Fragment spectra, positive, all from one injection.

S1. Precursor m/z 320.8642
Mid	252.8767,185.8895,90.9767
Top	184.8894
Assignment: Likely inorganic or metal-containing ion. Confidence 0.80. Eluted at 7.1 min.

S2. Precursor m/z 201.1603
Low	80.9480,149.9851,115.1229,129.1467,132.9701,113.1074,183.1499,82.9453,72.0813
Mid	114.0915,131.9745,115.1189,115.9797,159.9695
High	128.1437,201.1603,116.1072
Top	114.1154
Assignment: Ion formula probably C10H21N2O2+. The call may need more than this one scan. Confidence 0.61. Eluted at 7.1 min.
Peaks:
201.1603: C10H21N2O2+ (precursor)
128.1437: C8H18N+
116.1072: C6H14NO+
115.1229: C6H15N2+
114.0915: C6H12NO+

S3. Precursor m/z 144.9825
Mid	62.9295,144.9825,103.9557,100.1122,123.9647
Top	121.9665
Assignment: Likely inorganic or metal-containing ion. Confidence 0.80. Eluted at 7.1 min.

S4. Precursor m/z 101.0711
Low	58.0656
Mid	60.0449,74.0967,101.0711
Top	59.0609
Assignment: Likely formula C4H8N2O ([M+H]+, ion C4H9N2O+). Likely class: Carboxylic acids and derivatives. Confidence 0.82. Eluted at 7.1 min.
Chance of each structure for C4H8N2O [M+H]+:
N-(1-aminoethylidene)acetamide, CC(=O)N=C(C)N (20%)
N-(methyliminomethyl)acetamide, CN=CNC(C)=O (5%)
not listed (75%)
Peaks:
101.0711: C4H9N2O+ (precursor)
60.0449: C2H6NO+
59.0609: C2H7N2+

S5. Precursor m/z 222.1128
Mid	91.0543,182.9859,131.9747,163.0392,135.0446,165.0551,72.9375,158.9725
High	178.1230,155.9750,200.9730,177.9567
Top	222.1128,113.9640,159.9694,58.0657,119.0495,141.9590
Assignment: Ion formula probably C12H16NO3+. Eluted at 7.1 min.

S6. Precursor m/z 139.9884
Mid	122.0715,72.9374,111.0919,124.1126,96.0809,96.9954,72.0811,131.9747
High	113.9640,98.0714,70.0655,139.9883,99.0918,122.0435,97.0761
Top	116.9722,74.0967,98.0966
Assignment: Likely inorganic or metal-containing ion. A better scan would help confirm this. Confidence 0.78. Eluted at 7.2 min.

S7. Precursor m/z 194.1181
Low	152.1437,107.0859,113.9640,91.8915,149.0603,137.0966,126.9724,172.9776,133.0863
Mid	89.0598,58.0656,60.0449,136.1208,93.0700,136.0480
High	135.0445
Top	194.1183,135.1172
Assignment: Ion formula probably C11H16NO2+. Confidence 0.80. Eluted at 7.2 min.
Chance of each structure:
(3-carboxyphenyl)methyl-trimethylazanium, C[N+](C)(C)Cc1cccc(C(=O)O)c1 as [M]+ (30%)
(4-carboxyphenyl)methyl-trimethylazanium, C[N+](C)(C)Cc1ccc(C(=O)O)cc1 as [M]+ (17%)
1,3-Benzodioxolylbutanamine, CCC(N)Cc1ccc2c(c1)OCO2 as [M+H]+ (7%)
not listed (46%)
Peaks:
194.1183: C11H16NO2+ (precursor)
149.0603: C9H9O2+
135.1172: C10H15+
135.0445: C8H7O2+
107.0859: C8H11+
93.0700: C7H9+
60.0449: C2H6NO+
58.0656: C3H8N+

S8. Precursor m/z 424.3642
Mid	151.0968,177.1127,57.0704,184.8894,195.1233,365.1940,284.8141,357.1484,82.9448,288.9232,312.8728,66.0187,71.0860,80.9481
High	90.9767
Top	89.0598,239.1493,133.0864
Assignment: [M+NH4]+ of C22H46O6; probably Laureth-5, CCCCCCCCCCCCOCCOCCOCCOCCOCCO or a near isomer. Likely class: Organooxygen compounds. Confidence 0.75. Eluted at 7.2 min.
Chance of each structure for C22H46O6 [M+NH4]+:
Laureth-5, CCCCCCCCCCCCOCCOCCOCCOCCOCCO (47%)
CCCCCCCCCCC(C)OCCOCCOCCOCCOCCO (17%)
CCCCCCCCCC(CC)OCCOCCOCCOCCOCCO (9%)
CCCCCCCC(CCCC)OCCOCCOCCOCCOCCO (4%)
not listed (23%)
Peaks:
239.1493: C10H23O6+
195.1233: C8H19O5+
151.0968: C6H15O4+
71.0860: C5H11+
57.0704: C4H9+

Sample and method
Instrument: Q Exactive
Run type: blank
Project: Nicotine Feeding Response Metabolomics
Tags: nicotine, untargetted metabolomics
